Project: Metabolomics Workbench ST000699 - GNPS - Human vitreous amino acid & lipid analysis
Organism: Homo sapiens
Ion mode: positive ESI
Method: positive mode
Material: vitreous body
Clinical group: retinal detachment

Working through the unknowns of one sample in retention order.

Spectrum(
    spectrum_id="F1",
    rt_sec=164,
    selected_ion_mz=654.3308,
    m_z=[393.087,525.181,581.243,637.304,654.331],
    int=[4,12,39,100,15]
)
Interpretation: Precursor loses NH3 to 637.304. Tentatively CC(C)(C)c1ccc(OP2(=O)OCC3(CO2)COP(=O)(Oc2ccc(C(C)(C)C)cc2C(C)(C)C)OC3)c(C(C)(C)C)c1 (C33H50O8P2, [M+NH4]+).
Candidates for C33H50O8P2 [M+NH4]+, with the chance of each: CC(C)(C)c1ccc(OP2(=O)OCC3(CO2)COP(=O)(Oc2ccc(C(C)(C)C)cc2C(C)(C)C)OC3)c(C(C)(C)C)c1: 0.63 | not listed: 0.37

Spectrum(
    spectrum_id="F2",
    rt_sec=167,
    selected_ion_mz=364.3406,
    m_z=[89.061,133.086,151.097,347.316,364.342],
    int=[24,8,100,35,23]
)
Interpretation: Precursor loses NH3 to 347.316. Tentatively 2-[2-(2-tetradecoxyethoxy)ethoxy]ethanol, CCCCCCCCCCCCCCOCCOCCOCCO or a related isomer (C20H42O4, [M+NH4]+).
Candidates for C20H42O4 [M+NH4]+, with the chance of each: 2-[2-(2-tetradecoxyethoxy)ethoxy]ethanol, CCCCCCCCCCCCCCOCCOCCOCCO: 0.59 | not listed: 0.41

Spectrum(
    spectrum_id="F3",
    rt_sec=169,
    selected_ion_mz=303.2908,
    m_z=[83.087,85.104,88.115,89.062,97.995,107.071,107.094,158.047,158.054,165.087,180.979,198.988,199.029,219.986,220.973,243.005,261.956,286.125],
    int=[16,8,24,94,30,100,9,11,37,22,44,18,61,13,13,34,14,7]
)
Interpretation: Small ions: 107.071 C4H11O3+, 83.087 C6H11+.

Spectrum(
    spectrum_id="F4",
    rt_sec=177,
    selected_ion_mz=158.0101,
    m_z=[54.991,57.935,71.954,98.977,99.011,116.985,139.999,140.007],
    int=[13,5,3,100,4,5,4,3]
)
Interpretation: Reads as inorganic or metal-containing ion.

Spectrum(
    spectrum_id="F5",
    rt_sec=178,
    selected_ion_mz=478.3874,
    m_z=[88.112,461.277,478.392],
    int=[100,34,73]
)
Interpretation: Ion formula C29H52NO4+; adduct and structure open. This scan alone may not settle the call.

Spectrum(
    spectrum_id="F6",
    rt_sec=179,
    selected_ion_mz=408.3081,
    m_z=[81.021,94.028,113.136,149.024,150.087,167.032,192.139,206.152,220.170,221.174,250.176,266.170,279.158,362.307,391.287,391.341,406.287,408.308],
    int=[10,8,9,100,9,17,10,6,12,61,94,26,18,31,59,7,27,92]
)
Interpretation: Ion formula probably C24H42NO4+. This scan alone may not settle the call.

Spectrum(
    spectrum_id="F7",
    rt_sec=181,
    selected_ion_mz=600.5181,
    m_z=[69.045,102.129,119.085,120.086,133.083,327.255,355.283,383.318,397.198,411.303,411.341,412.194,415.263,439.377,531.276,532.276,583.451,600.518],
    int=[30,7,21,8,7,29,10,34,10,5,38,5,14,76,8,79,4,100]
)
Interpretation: Ion formula C35H70NO6+; adduct and structure open.

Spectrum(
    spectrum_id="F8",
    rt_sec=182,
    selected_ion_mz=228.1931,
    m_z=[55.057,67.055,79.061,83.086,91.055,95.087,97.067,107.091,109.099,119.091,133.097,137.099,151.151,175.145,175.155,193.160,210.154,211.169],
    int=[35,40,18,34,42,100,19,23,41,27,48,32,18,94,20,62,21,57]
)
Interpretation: Unassigned.

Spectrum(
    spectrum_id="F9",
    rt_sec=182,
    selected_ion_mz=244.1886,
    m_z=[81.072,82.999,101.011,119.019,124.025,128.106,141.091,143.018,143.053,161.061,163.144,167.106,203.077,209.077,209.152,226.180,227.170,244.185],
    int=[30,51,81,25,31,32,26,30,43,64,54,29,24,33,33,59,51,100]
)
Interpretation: Precursor loses H2O + NH3 to 209.152.

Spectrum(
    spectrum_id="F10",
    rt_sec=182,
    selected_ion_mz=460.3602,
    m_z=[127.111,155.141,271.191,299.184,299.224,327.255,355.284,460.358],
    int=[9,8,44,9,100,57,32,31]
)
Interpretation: Ion formula C25H50NO6+; adduct and structure open.

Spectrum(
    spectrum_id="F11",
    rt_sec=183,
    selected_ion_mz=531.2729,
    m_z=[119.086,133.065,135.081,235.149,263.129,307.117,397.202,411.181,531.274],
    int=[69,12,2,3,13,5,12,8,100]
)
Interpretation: Ion formula probably C33H39O6+. Another ion of the same compound would help confirm this.

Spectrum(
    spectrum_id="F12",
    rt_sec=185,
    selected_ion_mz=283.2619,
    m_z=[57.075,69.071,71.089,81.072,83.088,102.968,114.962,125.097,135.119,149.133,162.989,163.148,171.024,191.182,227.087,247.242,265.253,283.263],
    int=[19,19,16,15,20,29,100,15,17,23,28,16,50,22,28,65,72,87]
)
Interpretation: Precursor loses H2O to 265.253, 2 H2O to 247.242. Ion formula C18H35O2+; adduct and structure open. Some main peaks are unassigned, so the spectrum may be mixed.

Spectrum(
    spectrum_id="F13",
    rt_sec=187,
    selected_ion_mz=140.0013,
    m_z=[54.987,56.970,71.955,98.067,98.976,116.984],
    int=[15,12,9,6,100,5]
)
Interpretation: Reads as inorganic or metal-containing ion.

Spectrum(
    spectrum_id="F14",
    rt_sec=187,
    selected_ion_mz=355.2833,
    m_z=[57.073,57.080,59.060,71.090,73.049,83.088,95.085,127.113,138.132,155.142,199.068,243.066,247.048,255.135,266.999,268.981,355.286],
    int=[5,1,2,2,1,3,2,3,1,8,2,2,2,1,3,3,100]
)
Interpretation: Ion formula probably C21H39O4+. This scan alone may not settle the call.

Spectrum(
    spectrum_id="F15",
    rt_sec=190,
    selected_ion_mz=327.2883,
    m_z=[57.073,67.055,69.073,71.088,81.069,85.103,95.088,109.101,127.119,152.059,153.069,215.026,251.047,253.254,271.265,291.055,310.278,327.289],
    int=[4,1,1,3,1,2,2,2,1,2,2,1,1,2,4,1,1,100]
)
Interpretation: Ion formula C20H39O3+; adduct and structure open. Another ion of the same compound would help confirm this.

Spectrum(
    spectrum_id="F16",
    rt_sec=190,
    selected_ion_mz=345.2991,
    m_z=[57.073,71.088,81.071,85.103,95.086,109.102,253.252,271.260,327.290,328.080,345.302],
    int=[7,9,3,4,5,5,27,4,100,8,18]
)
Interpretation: Precursor loses H2O to 327.290. Ion formula probably C20H41O4+. Another ion of the same compound would help confirm this.

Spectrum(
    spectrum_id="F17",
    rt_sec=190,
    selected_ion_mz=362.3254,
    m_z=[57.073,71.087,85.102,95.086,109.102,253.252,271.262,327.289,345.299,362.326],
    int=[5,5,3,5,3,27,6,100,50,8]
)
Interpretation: Precursor loses NH3 to 345.299, H2O + NH3 to 327.289. Likely the lipid MG 17:0 (C20H40O4, [M+NH4]+).

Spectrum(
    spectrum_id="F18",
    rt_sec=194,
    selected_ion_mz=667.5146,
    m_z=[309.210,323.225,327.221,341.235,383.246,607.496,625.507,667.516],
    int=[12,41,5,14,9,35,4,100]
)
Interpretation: Precursor loses C2H2O to 625.507, C2H4O2 to 607.496.

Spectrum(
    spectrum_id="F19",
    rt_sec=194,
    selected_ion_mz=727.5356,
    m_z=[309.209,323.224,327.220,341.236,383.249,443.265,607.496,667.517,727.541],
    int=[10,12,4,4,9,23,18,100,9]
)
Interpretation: Precursor loses C2H4O2 to 667.517. Candidate ion formulas, none certain: C40H76N2O7P+ 0.18.

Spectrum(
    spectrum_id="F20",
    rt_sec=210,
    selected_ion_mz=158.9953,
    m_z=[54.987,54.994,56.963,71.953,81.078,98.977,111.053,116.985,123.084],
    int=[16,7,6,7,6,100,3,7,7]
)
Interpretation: Reads as inorganic or metal-containing ion.

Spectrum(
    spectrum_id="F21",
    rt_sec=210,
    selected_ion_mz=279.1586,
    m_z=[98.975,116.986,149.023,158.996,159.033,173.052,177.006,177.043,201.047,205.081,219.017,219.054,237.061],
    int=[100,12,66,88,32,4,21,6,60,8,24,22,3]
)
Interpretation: Likely calcium adduct ion: CaC10H27N2O4+.

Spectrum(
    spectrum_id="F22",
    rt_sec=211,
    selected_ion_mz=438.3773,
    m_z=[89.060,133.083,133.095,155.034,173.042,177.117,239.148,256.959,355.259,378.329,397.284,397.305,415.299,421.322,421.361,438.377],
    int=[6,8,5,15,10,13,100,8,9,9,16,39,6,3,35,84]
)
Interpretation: Ion formula probably C23H52NO6+. This spectrum alone may not be enough to confirm it.

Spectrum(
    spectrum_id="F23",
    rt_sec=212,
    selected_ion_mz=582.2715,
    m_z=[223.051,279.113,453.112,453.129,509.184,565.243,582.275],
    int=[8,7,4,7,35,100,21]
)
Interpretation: Ion formula probably C29H46NO7P2+.

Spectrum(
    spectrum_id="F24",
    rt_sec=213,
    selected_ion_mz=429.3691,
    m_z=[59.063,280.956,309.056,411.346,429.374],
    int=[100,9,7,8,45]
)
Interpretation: Ion formula probably C24H49N2O4+. Another ion of the same compound would help confirm this.

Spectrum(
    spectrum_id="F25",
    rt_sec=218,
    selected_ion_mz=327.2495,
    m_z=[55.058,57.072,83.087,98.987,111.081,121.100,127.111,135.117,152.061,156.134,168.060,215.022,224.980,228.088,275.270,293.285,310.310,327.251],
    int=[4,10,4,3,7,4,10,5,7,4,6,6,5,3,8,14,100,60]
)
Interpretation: Small ions: 111.081 C7H11O+.
